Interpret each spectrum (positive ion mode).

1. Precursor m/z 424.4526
++++ [over 50%]: m/z 424.452 [C28H58NO+ precursor]
++ [5 to 20%]: m/z 172.170 [C10H22NO+]	200.199
+ [up to 5%]: m/z 90.977
Best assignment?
Tentatively N-octadecyldecanamide, CCCCCCCCCCCCCCCCCCNC(=O)CCCCCCCCC or a related isomer (C28H57NO, [M+H]+). Retention 687 s.
Candidates for C28H57NO [M+H]+, with the chance of each: N-octadecyldecanamide, CCCCCCCCCCCCCCCCCCNC(=O)CCCCCCCCC, p=60%; none of these, p=40%

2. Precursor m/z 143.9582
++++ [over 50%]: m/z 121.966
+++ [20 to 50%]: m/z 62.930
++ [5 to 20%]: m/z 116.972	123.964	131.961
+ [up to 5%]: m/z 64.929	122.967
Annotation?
Likely inorganic or metal-containing ion. Retention 690 s.

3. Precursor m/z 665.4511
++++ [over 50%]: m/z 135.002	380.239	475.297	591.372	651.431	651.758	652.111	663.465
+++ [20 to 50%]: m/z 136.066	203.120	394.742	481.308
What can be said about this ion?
Tentative composition C42H64O4P+. The selected precursor is its M+2 isotope peak. Retention 702 s.

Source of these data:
Source given for the study: food metagenome
MS platform: maXis
Study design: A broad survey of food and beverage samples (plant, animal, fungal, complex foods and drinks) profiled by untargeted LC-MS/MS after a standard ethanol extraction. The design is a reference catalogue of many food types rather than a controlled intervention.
Setting: solid material, frozen
Extract: ethanol-water (19:1)
Food category: food_source_complex
Method: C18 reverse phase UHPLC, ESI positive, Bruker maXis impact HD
Material: Chicken_breast_NS_as_to_cooking_method_NS_as_to_skin_eaten
Project: GFOP - Food - Beverage - Data set 1
Accession: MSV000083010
